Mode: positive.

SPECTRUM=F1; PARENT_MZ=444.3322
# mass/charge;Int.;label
89.0598;0.305;
91.0532;0.059;C7H7+
93.0708;0.117;C7H9+
119.0494;0.079;C8H7O+
119.0856;0.067;C9H11+
121.0640;1.000;C8H9O+
122.0674;0.129;
133.0849;0.647;
135.0795;0.143;C9H11O+
147.0816;0.238;
149.0963;0.050;C10H13O+
163.1117;0.058;C11H15O+
165.0912;0.636;C10H13O2+
166.0922;0.084;
177.1136;0.120;
209.1172;0.193;C12H17O3+
227.1316;0.069;
233.1893;0.291;C16H25O+
234.1938;0.099;
277.2163;0.195;
315.1796;0.540;C16H27O6+
316.1785;0.066;
337.1611;0.124;
344.0486;0.308;
345.0533;0.107;
362.0607;0.083;
428.3170;0.047;
430.1182;0.264;
Call: [M+NH4]+ of C24H42O6; best candidate, uncertain: CC(C)(C)CC(C)(C)c1ccc(OCCOCCOCCOCCOCCO)cc1. (p = 0.62). tR 6.7 min.
Possible structures for C24H42O6 [M+NH4]+ (probability): CC(C)(C)CC(C)(C)c1ccc(OCCOCCOCCOCCOCCO)cc1 (0.62) | none of these (0.38)

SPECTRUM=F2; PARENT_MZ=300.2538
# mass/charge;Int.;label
80.0492;0.093;C5H6N+
90.0546;1.000;C3H8NO2+
91.0573;0.035;
95.0856;0.191;C7H11+
97.0659;0.036;
97.0996;0.043;
109.0976;0.032;
111.1164;0.030;
112.9914;0.045;
298.3489;0.045;
Call: Tentatively Ala-C14:0, CCCCCCCCCCCCCC(=O)NC(C)C(=O)O or a related isomer (C17H33NO3, [M+H]+). (p = 0.59). tR 7.0 min.
Possible structures for C17H33NO3 [M+H]+ (probability): Ala-C14:0, CCCCCCCCCCCCCC(=O)NC(C)C(=O)O (0.26) | 2-[methyl(tetradecanoyl)amino]acetic acid, CCCCCCCCCCCCCC(=O)N(C)CC(=O)O (0.12) | none of these (0.62)

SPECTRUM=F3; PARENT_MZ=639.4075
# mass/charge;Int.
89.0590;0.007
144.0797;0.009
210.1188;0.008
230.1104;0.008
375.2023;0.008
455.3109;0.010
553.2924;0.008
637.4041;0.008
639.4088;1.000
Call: Ion formula C33H60NaO10+; adduct and structure open. This ion alone may not settle the call. tR 6.9 min.

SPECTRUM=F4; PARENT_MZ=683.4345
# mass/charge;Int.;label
89.0591;0.006;C4H9O2+
133.0868;0.009;C6H13O3+
147.0787;0.005;C8H12NaO+
292.2351;0.008;
597.3262;0.006;C29H50NaO11+ (loss of C6H14)
683.4346;1.000;precursor
Call: [M+Na]+ of C35H64O11; best candidate, uncertain: CCCCCCCCCc1ccc(OCCOCCOCCOCCOCCOCCOCCOCCOCCOCCO)cc1. (p = 0.52). tR 6.9 min.
Possible structures for C35H64O11 [M+Na]+ (probability): CCCCCCCCCc1ccc(OCCOCCOCCOCCOCCOCCOCCOCCOCCOCCO)cc1 (0.52) | none of these (0.48)

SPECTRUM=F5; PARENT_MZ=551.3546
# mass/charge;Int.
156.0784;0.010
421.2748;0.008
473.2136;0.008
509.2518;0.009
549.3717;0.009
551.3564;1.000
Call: Ion formula probably C29H52NaO8+. This scan alone may not settle the call. tR 6.9 min.

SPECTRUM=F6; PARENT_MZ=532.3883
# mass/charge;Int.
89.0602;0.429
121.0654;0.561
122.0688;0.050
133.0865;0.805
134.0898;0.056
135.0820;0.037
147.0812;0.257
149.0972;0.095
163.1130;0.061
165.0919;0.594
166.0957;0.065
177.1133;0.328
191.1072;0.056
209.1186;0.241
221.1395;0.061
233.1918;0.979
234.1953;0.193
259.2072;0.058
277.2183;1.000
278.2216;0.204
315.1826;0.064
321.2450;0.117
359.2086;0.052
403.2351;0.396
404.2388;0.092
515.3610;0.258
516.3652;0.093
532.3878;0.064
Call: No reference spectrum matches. Formula: undetermined. Losses from the precursor: NH3 to 515.3610. Small ions: 89.0602 C4H9O2+. tR 6.6 min.

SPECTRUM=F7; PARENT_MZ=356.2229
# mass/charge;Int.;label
81.0699;0.130;C6H9+
93.0685;0.206;
95.0859;0.292;C7H11+
107.0857;0.544;C8H11+
109.1014;0.350;C8H13+
119.0843;0.143;
121.1013;0.488;C9H13+
123.1160;0.130;C9H15+
131.0486;0.164;C9H7O+
133.1000;0.233;
135.0438;0.726;C8H7O2+
135.0793;0.121;
135.1166;1.000;C10H15+
147.1147;0.233;
149.1319;0.538;C11H17+
159.1179;0.133;
161.1324;0.254;C12H17+
163.1129;0.122;
163.1478;0.236;C12H19+
173.1323;0.125;C13H17+
175.1451;0.128;
177.1619;0.193;
181.1235;0.133;
187.1456;0.129;
189.1628;0.185;C14H21+
195.1373;0.210;C12H19O2+
203.1780;0.155;
235.1680;0.135;
Call: Ion formula C22H30NO3+; adduct and structure open. Likely class: Benzodioxoles. This scan alone may not settle the call. (p = 0.94). tR 6.8 min.

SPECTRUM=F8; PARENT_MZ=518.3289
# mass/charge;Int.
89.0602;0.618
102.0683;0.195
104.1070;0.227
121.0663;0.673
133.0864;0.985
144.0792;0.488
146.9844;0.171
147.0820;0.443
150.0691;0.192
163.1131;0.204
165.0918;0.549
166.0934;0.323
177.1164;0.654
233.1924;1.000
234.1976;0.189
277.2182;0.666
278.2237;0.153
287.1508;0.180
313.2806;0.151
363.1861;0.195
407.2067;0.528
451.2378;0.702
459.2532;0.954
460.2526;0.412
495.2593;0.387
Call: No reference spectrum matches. Formula: undetermined. Small ions: 133.0864 C6H13O3+, 104.1070 C5H14NO+. tR 6.5 min.

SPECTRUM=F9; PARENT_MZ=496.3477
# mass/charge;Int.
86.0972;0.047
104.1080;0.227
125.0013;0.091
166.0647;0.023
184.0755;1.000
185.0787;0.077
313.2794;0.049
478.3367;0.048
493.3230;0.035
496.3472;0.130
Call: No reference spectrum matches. Tentative formulas, best first: C24H50NO9+ 0.85. Under C24H50NO9+: fragment formulas: 478.3367 C24H48NO8+, 184.0755 C12H10NO+, 86.0972 C5H12N+. tR 6.5 min.

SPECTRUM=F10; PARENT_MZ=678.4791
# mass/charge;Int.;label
71.0869;0.086;
85.1017;0.107;C6H13+
87.0445;0.085;C4H7O2+
89.0596;0.360;C4H9O2+
90.0564;0.099;
121.0650;0.177;C8H9O+
131.0712;0.088;C6H11O3+
133.0861;0.981;C6H13O3+
147.0799;0.186;C10H11O+
149.0970;0.082;C10H13O+
165.0912;0.293;C10H13O2+
175.0961;0.089;C8H15O4+
177.1121;0.544;C8H17O4+
191.1070;0.086;C12H15O2+
209.1166;0.150;C12H17O3+
221.1371;0.095;
247.2051;0.621;C17H27O+
248.2087;0.148;
265.1642;0.105;C12H25O6+
273.2256;0.090;
291.2325;1.000;C19H31O2+
292.2352;0.219;
300.2513;0.129;
335.2588;0.166;C21H35O3+
535.3100;0.083;C26H47O11+
661.4503;0.364;C35H65O11+ (loss of NH3)
662.4526;0.117;
678.4795;0.470;precursor
Call: Ion formula probably C35H68NO11+. (p = 0.78). tR 7.0 min.

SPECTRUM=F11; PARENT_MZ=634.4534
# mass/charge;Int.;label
71.0859;0.072;C5H11+
85.1010;0.146;C6H13+
89.0596;0.420;C4H9O2+
121.0652;0.194;C8H9O+
133.0857;0.818;C6H13O3+
134.0879;0.063;
147.0803;0.209;C10H11O+
149.0954;0.094;C10H13O+
163.1113;0.080;C11H15O+
165.0908;0.302;C10H13O2+
177.1126;0.376;C8H17O4+
178.1127;0.070;
191.1077;0.087;
209.1163;0.177;C12H17O3+
211.1333;0.074;C12H19O3+
221.1378;0.089;C10H21O5+
247.2063;0.821;C17H27O+
248.2083;0.235;
273.2217;0.087;C19H29O+
291.2330;1.000;
292.2354;0.267;
335.2599;0.149;C24H33N+•
491.2857;0.096;C24H43O10+
492.2888;0.059;
557.4557;0.097;
617.4262;0.201;C33H61O10+ (loss of NH3)
618.4262;0.077;
634.4501;0.200;precursor
Call: [M+NH4]+ of C33H60O10; best candidate, uncertain: Nonoxynol-9, CCCCCCCCCc1ccc(OCCOCCOCCOCCOCCOCCOCCOCCOCCO)cc1. Likely class: Phenol ethers. (p = 0.54). tR 7.0 min.
Possible structures for C33H60O10 [M+NH4]+ (probability): Nonoxynol-9, CCCCCCCCCc1ccc(OCCOCCOCCOCCOCCOCCOCCOCCOCCO)cc1 (0.54) | CCC(C)CCC(CC)c1ccc(OCCOCCOCCOCCOCCOCCOCCOCCOCCO)cc1 (0.07) | CCC(C)CC(C)(CC)c1ccc(OCCOCCOCCOCCOCCOCCOCCOCCOCCO)cc1 (0.06) | CCCCCCC(C)(C)c1ccc(OCCOCCOCCOCCOCCOCCOCCOCCOCCO)cc1 (0.05) | none of these (0.28)

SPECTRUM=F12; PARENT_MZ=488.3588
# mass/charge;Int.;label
89.0595;0.427;
93.0697;0.062;C7H9+
121.0646;1.000;C8H9O+
122.0680;0.082;
133.0859;0.570;
134.0898;0.054;
135.0801;0.083;C9H11O+
142.0597;0.049;
147.0805;0.331;C10H11O+
149.0948;0.107;
163.1117;0.069;C11H15O+
165.0909;0.786;C10H13O2+
166.0939;0.098;
171.0639;0.062;
177.1123;0.228;
209.1174;0.271;C12H17O3+
233.1899;0.742;C16H25O+
234.1938;0.150;
271.1547;0.088;C14H23O5+
277.2159;0.745;
278.2206;0.134;
315.1778;0.051;
321.2433;0.054;
359.2069;0.666;C18H31O7+
360.2106;0.128;
381.1875;0.100;
471.3312;0.162;C26H47O7+ (loss of NH3)
472.3369;0.062;
Call: [M+NH4]+ of C26H46O7; best candidate, uncertain: CC(C)(C)CC(C)(C)c1ccc(OCCOCCOCCOCCOCCOCCO)cc1. (p = 0.50). tR 6.7 min.
Possible structures for C26H46O7 [M+NH4]+ (probability): CC(C)(C)CC(C)(C)c1ccc(OCCOCCOCCOCCOCCOCCO)cc1 (0.50) | none of these (0.50)

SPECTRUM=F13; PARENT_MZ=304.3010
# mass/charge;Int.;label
80.0496;0.190;C5H6N+
86.1048;0.009;
304.3001;1.000;precursor
Call: Ion formula C21H38N+; adduct and structure open. This scan alone may not settle the call. (p = 0.96). tR 6.9 min.

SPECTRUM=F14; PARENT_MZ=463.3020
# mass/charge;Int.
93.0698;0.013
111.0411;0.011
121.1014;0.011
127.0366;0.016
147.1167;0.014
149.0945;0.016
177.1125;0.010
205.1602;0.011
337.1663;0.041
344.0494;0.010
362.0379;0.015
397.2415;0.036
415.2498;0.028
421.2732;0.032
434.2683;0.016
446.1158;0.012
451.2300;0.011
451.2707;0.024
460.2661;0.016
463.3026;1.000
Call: Ion formula probably C25H44NaO6+. This scan alone may not settle the call. tR 6.9 min.

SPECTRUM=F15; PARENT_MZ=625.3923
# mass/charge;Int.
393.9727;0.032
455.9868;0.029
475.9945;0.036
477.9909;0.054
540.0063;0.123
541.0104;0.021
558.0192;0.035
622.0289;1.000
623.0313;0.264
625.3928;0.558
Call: Ion formula C32H58NaO10+; adduct and structure open. This ion alone may not settle the call. Some main peaks are unassigned, so the spectrum may be mixed. tR 6.8 min.

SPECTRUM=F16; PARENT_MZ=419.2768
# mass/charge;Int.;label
93.0706;0.022;
137.0597;1.000;C8H9O2+
138.0630;0.062;
139.0617;0.022;
151.0748;0.033;
163.0768;0.031;
165.0896;0.064;
175.0755;0.023;
177.0906;0.050;C11H13O2+
189.0912;0.045;C12H13O2+
191.1057;0.064;C12H15O2+
207.1010;0.070;C12H15O3+
217.1228;0.031;
293.1381;0.036;
321.2097;0.030;
417.3341;0.030;
419.2773;0.617;precursor
Call: Ion formula probably C23H40NaO5+. This scan alone may not settle the call. (p = 0.72). tR 7.1 min.

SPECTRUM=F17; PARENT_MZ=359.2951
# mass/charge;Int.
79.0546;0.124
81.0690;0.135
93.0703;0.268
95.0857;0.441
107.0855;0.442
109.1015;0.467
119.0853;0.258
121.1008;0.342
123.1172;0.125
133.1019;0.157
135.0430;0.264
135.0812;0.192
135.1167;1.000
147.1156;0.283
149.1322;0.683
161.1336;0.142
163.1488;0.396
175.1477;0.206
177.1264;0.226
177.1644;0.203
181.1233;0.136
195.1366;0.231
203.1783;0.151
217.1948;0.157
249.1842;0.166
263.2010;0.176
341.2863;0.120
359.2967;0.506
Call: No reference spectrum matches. Tentative formulas, best first: C24H39O2+ 0.93. Under C24H39O2+: assigned ions: 263.2010 C17H27O2+, 249.1842 C16H25O2+, 217.1948 C16H25+, 177.1644 C13H21+, 177.1264 C12H17O+, 175.1477 C13H19+, 163.1488 C12H19+, 149.1322 C11H17+, 135.1167 C10H15+, 135.0812 C9H11O+, 133.1019 C10H13+, 123.1172 C9H15+, 121.1008 C9H13+, 119.0853 C9H11+, 109.1015 C8H13+, 107.0855 C8H11+, 95.0857 C7H11+, 93.0703 C7H9+, 81.0690 C6H9+, 79.0546 C6H7+. tR 6.8 min.

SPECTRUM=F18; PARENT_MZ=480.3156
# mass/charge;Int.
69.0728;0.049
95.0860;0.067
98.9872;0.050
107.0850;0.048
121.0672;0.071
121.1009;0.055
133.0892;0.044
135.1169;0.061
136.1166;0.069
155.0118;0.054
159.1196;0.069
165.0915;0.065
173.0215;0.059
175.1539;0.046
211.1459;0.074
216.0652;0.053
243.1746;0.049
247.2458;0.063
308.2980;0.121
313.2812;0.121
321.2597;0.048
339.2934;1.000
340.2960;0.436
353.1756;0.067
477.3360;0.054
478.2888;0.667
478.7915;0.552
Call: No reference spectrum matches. Formula: undetermined. Small ions: 165.0915 C10H13O2+, 135.1169 C10H15+, 121.1009 C9H13+. tR 6.5 min.

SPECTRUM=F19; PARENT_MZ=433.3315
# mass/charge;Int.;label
107.0850;0.030;
113.0597;0.030;
121.1009;0.035;
133.1017;0.043;C10H13+
135.1175;0.026;
145.1000;0.033;
147.1163;0.143;C11H15+
159.1164;0.068;C12H15+
161.1324;0.124;C12H17+
173.1334;0.061;C13H17+
213.1653;0.022;
255.2111;0.672;C19H27+
256.2138;0.165;
271.2051;0.024;
273.2214;1.000;C19H29O+
274.2249;0.215;
275.2289;0.034;
357.2781;0.072;C24H37O2+ (loss of C3H8O2)
358.2807;0.023;
415.3214;0.168;C27H43O3+ (loss of H2O)
416.3243;0.081;
433.3322;0.060;precursor
Call: Tentatively Barbourgenin, CC1C2C(CC3C4CCC5CC(O)CCC5(C)C4CCC32C)OC12CCC(CO)CO2 or a related isomer (C27H44O4, [M+H]+). (p = 0.50). tR 6.9 min.

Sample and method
Source: Homo sapiens
Acquired on: maXis
Preparation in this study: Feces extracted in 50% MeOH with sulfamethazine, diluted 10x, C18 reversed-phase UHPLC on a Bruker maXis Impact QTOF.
Run details: extract: 50% methanol; clinical group: HIV infection with opioid and methamphetamine addiction; method: C18 RP-UHPLC, Bruker maXis Impact; material: feces; treatment: with buffer
Dataset: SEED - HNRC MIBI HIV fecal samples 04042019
